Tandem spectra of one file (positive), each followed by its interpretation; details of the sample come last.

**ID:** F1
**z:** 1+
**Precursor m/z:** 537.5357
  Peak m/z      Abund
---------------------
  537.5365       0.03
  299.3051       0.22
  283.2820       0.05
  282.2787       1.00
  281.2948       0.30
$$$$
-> Likely N-[2-(hexadecanoylamino)ethyl]hexadecanamide, CCCCCCCCCCCCCCCC(=O)NCCNC(=O)CCCCCCCCCCCCCCC or a close isomer (C34H68N2O2, [M+H]+). Likely class: Fatty Acyls. Eluted at 7.5 min.
Chance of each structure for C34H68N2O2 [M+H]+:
N-[2-(hexadecanoylamino)ethyl]hexadecanamide, CCCCCCCCCCCCCCCC(=O)NCCNC(=O)CCCCCCCCCCCCCCC: 72%
2-hexyl-N-[2-(2-hexyldecanoylamino)ethyl]decanamide, CCCCCCCCC(CCCCCC)C(=O)NCCNC(=O)C(CCCCCC)CCCCCCCC: 4%
none of these: 24%
Peak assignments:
m/z 537.5365 precursor
m/z 299.3051 C18H39N2O+
m/z 282.2787 C18H36NO+
m/z 281.2948 C18H37N2+

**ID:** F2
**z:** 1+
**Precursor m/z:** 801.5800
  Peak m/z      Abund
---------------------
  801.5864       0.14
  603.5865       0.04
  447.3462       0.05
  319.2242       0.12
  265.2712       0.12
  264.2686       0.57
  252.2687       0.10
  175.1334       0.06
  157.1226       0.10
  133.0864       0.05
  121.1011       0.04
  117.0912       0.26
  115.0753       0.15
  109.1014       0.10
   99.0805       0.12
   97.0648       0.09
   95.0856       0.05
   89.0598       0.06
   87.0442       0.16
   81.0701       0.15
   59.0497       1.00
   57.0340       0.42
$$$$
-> Small ions: 157.1226 C9H17O2+, 109.1014 C8H13+, 95.0856 C7H11+, 89.0598 C4H9O2+, 87.0442 C4H7O2+, 81.0701 C6H9+, 59.0497 C3H7O+, 57.0340 C3H5O+. No confident formula. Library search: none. Eluted at 7.6 min.

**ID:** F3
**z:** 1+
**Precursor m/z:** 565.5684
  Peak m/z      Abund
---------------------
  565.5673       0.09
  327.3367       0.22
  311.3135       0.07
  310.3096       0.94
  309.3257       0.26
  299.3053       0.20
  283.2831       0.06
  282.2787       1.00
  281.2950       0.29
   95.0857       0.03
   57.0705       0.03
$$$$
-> Likely N-[2-(hexadecanoylamino)ethyl]octadecanamide, CCCCCCCCCCCCCCCCCC(=O)NCCNC(=O)CCCCCCCCCCCCCCC or a close isomer (C36H72N2O2, [M+H]+). Likely class: Fatty Acyls. Eluted at 7.5 min.
Chance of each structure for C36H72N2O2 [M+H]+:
N-[2-(hexadecanoylamino)ethyl]octadecanamide, CCCCCCCCCCCCCCCCCC(=O)NCCNC(=O)CCCCCCCCCCCCCCC: 73%
none of these: 27%
Peak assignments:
m/z 565.5673 precursor
m/z 327.3367 C20H43N2O+
m/z 310.3096 C20H40NO+
m/z 309.3257 C20H41N2+
m/z 299.3053 C18H39N2O+
m/z 282.2787 C18H36NO+
m/z 281.2950 C18H37N2+

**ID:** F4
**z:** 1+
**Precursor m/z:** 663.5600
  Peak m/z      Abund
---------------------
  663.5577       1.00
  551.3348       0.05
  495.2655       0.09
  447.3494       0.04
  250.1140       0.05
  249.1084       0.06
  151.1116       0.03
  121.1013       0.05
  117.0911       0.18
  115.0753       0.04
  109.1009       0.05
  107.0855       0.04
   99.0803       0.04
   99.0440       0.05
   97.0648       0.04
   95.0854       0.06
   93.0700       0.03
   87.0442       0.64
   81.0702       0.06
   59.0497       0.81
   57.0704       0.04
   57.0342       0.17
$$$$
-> Small ions: 109.1009 C8H13+, 95.0854 C7H11+, 87.0442 C4H7O2+, 81.0702 C6H9+, 59.0497 C3H7O+, 57.0342 C3H5O+. No confident formula. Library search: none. Eluted at 7.4 min.

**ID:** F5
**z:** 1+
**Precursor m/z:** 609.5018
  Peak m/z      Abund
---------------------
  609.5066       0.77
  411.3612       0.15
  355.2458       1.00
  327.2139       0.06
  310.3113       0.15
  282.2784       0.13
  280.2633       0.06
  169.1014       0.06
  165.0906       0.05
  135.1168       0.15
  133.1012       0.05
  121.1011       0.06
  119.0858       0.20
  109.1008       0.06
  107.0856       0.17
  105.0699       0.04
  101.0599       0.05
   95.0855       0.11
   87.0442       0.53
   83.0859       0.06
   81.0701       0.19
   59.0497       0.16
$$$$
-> Small ions: 169.1014 C13H13+, 135.1168 C10H15+, 119.0858 C9H11+, 109.1008 C8H13+, 107.0856 C8H11+, 95.0855 C7H11+, 87.0442 C4H7O2+, 83.0859 C6H11+, 81.0701 C6H9+, 59.0497 C3H7O+. No confident formula. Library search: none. Eluted at 7.3 min.

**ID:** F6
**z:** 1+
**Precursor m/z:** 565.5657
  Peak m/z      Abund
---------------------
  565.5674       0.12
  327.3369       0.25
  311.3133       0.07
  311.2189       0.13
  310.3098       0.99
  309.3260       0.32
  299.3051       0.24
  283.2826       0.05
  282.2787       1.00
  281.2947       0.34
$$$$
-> Likely N-[2-(hexadecanoylamino)ethyl]octadecanamide, CCCCCCCCCCCCCCCCCC(=O)NCCNC(=O)CCCCCCCCCCCCCCC or a close isomer (C36H72N2O2, [M+H]+). Likely class: Fatty Acyls. Eluted at 7.3 min.
Chance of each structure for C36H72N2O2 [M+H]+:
N-[2-(hexadecanoylamino)ethyl]octadecanamide, CCCCCCCCCCCCCCCCCC(=O)NCCNC(=O)CCCCCCCCCCCCCCC: 73%
none of these: 27%
Peak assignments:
m/z 565.5674 precursor
m/z 327.3369 C20H43N2O+
m/z 310.3098 C20H40NO+
m/z 309.3260 C20H41N2+
m/z 299.3051 C18H39N2O+
m/z 282.2787 C18H36NO+
m/z 281.2947 C18H37N2+

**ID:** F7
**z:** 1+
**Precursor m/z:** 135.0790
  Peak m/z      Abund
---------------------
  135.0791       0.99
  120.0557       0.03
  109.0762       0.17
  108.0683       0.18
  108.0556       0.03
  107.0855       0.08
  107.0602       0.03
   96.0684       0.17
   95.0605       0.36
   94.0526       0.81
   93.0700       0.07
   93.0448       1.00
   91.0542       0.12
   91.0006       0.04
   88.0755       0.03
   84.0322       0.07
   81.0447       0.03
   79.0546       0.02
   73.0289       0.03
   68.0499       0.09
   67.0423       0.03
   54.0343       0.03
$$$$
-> Precursor loses HCN to 108.0683. Small ions: 107.0855 C8H11+, 95.0605 C5H7N2+, 93.0700 C7H9+, 93.0448 C5H5N2+, 91.0542 C7H7+, 68.0499 C4H6N+. No confident formula. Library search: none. Eluted at 7.5 min.

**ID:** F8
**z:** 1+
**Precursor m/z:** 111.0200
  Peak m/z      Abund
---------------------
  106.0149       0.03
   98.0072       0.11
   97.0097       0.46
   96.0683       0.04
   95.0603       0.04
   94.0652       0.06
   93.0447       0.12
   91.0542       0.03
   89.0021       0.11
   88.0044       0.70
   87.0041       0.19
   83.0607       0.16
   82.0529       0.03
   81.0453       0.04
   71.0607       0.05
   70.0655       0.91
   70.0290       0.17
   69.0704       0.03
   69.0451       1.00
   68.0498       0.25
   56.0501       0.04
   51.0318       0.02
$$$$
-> No confident formula. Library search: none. Eluted at 7.4 min.

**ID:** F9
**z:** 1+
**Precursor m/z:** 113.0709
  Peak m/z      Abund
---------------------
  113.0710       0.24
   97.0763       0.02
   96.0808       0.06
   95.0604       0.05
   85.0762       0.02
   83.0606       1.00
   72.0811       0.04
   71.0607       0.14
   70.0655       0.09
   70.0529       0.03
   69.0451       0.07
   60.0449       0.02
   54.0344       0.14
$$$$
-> Ion C5H9N2O+, likely [M+H]+ of C5H8N2O; structure open. Eluted at 7.5 min.
Peak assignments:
m/z 113.0710 precursor
m/z 95.0604 C5H7N2+ (H2O lost)
m/z 83.0606 C4H7N2+ (CH2O lost)
m/z 71.0607 C3H7N2+ (C2H2O lost)
m/z 70.0655 C4H8N+ (HNCO lost)
m/z 69.0451 C3H5N2+ (C2H4O lost)
m/z 54.0344 C3H4N+ (C2H5NO lost)

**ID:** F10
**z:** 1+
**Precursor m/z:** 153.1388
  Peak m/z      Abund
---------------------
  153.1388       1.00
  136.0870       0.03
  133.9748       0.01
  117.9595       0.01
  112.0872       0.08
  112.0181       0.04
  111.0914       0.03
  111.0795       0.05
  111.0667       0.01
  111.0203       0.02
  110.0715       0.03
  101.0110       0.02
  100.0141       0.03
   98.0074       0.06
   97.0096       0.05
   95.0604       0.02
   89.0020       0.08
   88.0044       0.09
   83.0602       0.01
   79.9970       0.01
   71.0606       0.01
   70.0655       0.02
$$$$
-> The ion is C9H17N2+. A better scan would help confirm this. Eluted at 7.4 min.

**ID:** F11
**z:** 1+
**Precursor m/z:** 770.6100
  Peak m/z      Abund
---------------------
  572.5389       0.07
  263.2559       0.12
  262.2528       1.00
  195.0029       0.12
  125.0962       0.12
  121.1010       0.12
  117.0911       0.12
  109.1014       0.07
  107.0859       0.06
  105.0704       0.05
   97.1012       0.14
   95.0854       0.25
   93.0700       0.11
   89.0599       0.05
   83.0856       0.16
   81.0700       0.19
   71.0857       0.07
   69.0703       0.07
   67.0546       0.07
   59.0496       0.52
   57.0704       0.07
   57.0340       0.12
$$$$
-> Ion C44H84NO9+, likely [M+H]+ of C44H83NO9; structure open. Eluted at 7.5 min.
Peak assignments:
m/z 572.5389 C38H70NO2+
m/z 262.2528 C18H32N+
m/z 117.0911 C6H13O2+
m/z 109.1014 C8H13+
m/z 107.0859 C8H11+
m/z 105.0704 C8H9+
m/z 97.1012 C7H13+
m/z 95.0854 C7H11+
m/z 93.0700 C7H9+
m/z 83.0856 C6H11+
m/z 81.0700 C6H9+
m/z 71.0857 C5H11+
m/z 69.0703 C5H9+
m/z 67.0546 C5H7+
m/z 59.0496 C3H7O+
m/z 57.0704 C4H9+
m/z 57.0340 C3H5O+

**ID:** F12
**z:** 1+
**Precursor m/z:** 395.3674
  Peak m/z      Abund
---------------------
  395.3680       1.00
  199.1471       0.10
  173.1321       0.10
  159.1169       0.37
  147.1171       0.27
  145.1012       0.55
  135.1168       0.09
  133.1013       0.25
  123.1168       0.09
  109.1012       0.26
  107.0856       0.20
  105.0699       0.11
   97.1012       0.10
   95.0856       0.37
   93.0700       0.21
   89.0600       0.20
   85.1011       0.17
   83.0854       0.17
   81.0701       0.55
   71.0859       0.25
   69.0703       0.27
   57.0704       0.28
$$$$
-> Ion C29H47+, likely [M+H-2H2O]+ of C29H50O2; structure open. Likely class: Steroids and steroid derivatives. Eluted at 7.5 min.
Peak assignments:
m/z 395.3680 precursor
m/z 199.1471 C15H19+
m/z 173.1321 C13H17+
m/z 159.1169 C12H15+
m/z 147.1171 C11H15+
m/z 145.1012 C11H13+
m/z 135.1168 C10H15+
m/z 123.1168 C9H15+
m/z 109.1012 C8H13+
m/z 107.0856 C8H11+
m/z 105.0699 C8H9+
m/z 97.1012 C7H13+
m/z 95.0856 C7H11+
m/z 93.0700 C7H9+
m/z 85.1011 C6H13+
m/z 83.0854 C6H11+
m/z 81.0701 C6H9+
m/z 71.0859 C5H11+
m/z 69.0703 C5H9+
m/z 57.0704 C4H9+

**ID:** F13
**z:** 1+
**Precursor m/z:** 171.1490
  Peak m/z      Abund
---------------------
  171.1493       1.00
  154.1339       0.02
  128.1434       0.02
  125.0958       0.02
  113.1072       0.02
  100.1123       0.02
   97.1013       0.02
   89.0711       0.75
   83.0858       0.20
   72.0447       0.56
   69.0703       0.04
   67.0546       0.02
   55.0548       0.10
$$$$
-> Ion C9H19N2O+, likely [M+H]+ of C9H18N2O; structure open. Eluted at 7.5 min.
Chance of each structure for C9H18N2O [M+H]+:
3-Cyclohexyl-1,1-dimethylurea, CN(C)C(=O)NC1CCCCC1: 28%
none of these: 72%
Peak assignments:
m/z 171.1493 precursor
m/z 89.0711 C3H9N2O+ (C6H10 lost)
m/z 83.0858 C6H11+ (C3H8N2O lost)
m/z 72.0447 C3H6NO+ (C6H13N lost)
m/z 69.0703 C5H9+
m/z 55.0548 C4H7+

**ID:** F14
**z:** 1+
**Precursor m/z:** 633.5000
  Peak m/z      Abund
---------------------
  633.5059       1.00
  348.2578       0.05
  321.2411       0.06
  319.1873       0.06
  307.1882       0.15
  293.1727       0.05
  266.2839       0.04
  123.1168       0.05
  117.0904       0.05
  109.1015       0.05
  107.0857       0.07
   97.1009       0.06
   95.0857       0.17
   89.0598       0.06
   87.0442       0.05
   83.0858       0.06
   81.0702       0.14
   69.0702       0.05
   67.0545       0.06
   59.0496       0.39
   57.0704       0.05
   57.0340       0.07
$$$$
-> Small ions: 123.1168 C9H15+, 109.1015 C8H13+, 107.0857 C8H11+, 97.1009 C7H13+, 95.0857 C7H11+, 89.0598 C4H9O2+, 87.0442 C4H7O2+, 83.0858 C6H11+, 81.0702 C6H9+, 69.0702 C5H9+, 67.0545 C5H7+, 59.0496 C3H7O+, 57.0704 C4H9+, 57.0340 C3H5O+. No confident formula. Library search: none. Eluted at 7.3 min.

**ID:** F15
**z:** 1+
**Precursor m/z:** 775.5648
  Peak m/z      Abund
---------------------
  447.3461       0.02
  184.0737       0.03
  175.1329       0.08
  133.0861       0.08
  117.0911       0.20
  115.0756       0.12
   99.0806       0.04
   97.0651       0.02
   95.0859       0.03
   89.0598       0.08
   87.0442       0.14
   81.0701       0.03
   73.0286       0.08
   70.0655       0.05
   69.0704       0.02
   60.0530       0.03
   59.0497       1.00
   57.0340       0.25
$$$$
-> Small ions: 115.0756 C6H11O2+, 89.0598 C4H9O2+, 87.0442 C4H7O2+, 73.0286 C3H5O2+, 59.0497 C3H7O+, 57.0340 C3H5O+. No confident formula. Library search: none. Eluted at 7.5 min.

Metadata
Organism: Homo sapiens
Mass spectrometer: Q Exactive
Study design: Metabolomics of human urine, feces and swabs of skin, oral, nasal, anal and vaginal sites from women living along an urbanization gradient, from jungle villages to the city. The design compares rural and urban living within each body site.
Clinical group: healthy
Extract: ethanol-water (9:1)
Material: anal region
Method: C18 positive ESI, Q Exactive
Data set: Amerindians UrbanizationGradient
Tags: feces, urine, skin, urban
